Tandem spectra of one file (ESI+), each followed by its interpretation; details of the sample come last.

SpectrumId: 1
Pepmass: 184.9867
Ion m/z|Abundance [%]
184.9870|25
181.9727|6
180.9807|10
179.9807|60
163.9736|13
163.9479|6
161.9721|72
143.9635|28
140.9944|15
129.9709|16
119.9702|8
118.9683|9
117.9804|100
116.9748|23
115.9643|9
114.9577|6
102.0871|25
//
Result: Likely inorganic or metal-containing ion. (p = 0.80). Retention 14.2 min.

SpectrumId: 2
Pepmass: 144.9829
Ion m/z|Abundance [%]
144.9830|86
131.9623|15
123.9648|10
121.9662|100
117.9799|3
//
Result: Likely inorganic or metal-containing ion. (p = 0.80). Retention 14.4 min.

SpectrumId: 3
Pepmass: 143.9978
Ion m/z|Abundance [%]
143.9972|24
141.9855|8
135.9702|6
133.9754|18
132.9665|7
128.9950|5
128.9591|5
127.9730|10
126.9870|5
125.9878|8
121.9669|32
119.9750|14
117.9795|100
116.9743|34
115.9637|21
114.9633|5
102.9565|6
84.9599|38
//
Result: Likely inorganic or metal-containing ion. (p = 0.80). Retention 14.7 min.

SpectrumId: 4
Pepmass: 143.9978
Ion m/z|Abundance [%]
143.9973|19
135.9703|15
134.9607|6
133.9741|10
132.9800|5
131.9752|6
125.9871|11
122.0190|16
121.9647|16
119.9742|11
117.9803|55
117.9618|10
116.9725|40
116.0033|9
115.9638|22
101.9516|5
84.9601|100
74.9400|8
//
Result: Likely inorganic or metal-containing ion. (p = 0.80). Retention 14.7 min.

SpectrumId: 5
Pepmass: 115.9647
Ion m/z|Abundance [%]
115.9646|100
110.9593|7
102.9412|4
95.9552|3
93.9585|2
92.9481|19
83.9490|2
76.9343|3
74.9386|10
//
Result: Likely inorganic or metal-containing ion. (p = 0.80). Retention 14.7 min.

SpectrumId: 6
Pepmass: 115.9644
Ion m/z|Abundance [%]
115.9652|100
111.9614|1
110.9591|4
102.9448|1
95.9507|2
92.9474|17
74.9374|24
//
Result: Likely inorganic or metal-containing ion. (p = 0.80). Retention 14.7 min.

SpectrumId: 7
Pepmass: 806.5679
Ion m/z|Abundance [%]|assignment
806.5689|42|precursor
804.5544|6|
759.5307|3|
226.9560|4|
216.9206|3|
186.0776|5|
185.0778|7|
184.0753|100|C12H10NO+
125.0004|4|C2H6O4P+
86.0964|5|C5H12N+
//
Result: Probably PC 38:6, C46H80NO8P, as [M+H]+. (p = 0.75). Retention 14.0 min.

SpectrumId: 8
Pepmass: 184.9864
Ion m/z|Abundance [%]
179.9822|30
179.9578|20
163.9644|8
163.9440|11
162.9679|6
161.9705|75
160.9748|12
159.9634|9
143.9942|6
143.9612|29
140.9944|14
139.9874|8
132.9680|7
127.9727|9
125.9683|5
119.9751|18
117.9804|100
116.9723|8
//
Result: Likely inorganic or metal-containing ion. (p = 0.80). Retention 14.7 min.

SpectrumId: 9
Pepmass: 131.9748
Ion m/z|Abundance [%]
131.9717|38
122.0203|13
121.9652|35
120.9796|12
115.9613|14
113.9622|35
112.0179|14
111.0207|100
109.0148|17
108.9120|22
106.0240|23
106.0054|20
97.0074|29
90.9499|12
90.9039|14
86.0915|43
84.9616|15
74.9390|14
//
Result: Probably not a sample metabolite as such: iron adduct ion, FeC2H6NO2+. A better scan would help confirm this. (p = 0.95). Retention 14.8 min.

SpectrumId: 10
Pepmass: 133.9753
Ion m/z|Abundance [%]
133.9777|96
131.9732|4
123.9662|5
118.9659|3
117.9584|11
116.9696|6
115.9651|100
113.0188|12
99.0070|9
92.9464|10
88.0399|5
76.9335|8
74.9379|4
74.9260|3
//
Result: Likely inorganic or metal-containing ion. (p = 0.80). Retention 14.7 min.

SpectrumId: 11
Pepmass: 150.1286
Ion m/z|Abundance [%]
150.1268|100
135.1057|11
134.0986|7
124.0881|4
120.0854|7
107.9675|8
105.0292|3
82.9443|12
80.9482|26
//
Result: Ion formula probably C10H16N+. Retention 14.1 min.

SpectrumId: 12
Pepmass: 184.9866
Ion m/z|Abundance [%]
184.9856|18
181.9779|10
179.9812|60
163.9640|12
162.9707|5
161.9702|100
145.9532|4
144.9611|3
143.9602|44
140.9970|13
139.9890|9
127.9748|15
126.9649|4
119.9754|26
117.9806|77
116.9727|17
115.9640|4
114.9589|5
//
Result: Likely inorganic or metal-containing ion. (p = 0.80). Retention 14.7 min.

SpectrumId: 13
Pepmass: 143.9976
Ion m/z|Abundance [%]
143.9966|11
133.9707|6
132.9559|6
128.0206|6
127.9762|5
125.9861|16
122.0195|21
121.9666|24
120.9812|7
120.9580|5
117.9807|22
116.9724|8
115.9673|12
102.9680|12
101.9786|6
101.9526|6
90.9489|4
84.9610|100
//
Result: Likely inorganic or metal-containing ion. (p = 0.80). Retention 14.8 min.

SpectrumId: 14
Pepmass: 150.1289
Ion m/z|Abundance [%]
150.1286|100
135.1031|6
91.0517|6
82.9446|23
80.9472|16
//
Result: Ion formula probably C10H16N+. Retention 14.3 min.

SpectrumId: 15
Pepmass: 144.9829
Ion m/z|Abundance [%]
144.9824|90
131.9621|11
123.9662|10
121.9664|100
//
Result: Likely inorganic or metal-containing ion. (p = 0.80). Retention 14.4 min.

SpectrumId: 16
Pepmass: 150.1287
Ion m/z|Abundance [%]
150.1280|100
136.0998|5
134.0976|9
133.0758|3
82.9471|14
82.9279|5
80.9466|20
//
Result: Ion formula probably C10H16N+. A better scan would help confirm this. Retention 14.2 min.

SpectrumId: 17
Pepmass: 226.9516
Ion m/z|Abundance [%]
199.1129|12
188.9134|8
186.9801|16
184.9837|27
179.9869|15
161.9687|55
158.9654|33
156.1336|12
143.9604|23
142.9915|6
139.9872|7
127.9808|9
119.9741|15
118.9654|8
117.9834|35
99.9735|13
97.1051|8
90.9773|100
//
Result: Likely inorganic or metal-containing ion. (p = 0.80). Retention 14.2 min.

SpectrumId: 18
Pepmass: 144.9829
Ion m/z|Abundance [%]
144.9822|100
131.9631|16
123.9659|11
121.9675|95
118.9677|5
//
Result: Likely inorganic or metal-containing ion. (p = 0.80). Retention 14.4 min.

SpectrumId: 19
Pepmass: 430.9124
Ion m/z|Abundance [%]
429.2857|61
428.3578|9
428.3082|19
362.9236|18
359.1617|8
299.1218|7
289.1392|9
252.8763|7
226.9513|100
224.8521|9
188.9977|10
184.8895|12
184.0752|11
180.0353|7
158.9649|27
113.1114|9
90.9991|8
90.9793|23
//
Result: Likely inorganic or metal-containing ion. A better scan would help confirm this. (p = 0.78). Retention 14.6 min.

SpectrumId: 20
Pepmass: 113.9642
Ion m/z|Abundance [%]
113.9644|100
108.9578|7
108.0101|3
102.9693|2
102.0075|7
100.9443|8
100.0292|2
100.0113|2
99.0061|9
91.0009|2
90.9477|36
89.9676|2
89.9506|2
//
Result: Likely inorganic or metal-containing ion. (p = 0.80). Retention 14.8 min.

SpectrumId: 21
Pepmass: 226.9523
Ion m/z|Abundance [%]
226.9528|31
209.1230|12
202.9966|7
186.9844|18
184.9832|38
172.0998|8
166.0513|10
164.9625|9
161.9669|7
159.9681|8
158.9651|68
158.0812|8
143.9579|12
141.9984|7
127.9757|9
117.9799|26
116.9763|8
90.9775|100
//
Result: Likely inorganic or metal-containing ion. (p = 0.80). Retention 14.2 min.

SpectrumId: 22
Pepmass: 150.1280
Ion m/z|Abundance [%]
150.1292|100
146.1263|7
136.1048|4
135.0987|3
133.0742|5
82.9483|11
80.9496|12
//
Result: Ion formula probably C10H16N+. Retention 14.2 min.

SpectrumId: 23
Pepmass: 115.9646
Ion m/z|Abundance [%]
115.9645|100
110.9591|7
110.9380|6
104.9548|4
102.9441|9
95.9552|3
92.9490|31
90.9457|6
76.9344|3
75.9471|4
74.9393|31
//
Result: Likely inorganic or metal-containing ion. (p = 0.80). Retention 14.7 min.

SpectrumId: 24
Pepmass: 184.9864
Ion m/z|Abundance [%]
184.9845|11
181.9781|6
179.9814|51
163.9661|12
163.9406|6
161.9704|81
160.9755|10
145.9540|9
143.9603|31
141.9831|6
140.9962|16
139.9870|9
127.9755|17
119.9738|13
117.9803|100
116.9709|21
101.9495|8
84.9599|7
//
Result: Likely inorganic or metal-containing ion. (p = 0.80). Retention 14.7 min.

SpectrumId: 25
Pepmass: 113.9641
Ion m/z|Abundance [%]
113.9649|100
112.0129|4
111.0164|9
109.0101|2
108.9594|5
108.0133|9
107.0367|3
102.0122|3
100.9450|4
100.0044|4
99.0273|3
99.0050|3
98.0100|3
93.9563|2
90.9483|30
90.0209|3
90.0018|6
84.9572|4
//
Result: Probably not a sample metabolite as such: iron adduct ion, FeC2H4NO+. A better scan would help confirm this. (p = 0.95). Retention 14.7 min.

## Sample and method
Species: Mus musculus
Mass spectrometer: Bruker impact HD (Q-TOF)
Study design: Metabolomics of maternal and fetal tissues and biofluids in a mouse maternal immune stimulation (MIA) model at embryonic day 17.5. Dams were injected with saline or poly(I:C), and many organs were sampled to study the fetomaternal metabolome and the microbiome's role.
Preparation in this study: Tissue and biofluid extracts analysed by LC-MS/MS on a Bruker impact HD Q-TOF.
Treatment: poly(I:C) (maternal immune stimulation)
Material: serum
Time: embryonic day 17.5
Data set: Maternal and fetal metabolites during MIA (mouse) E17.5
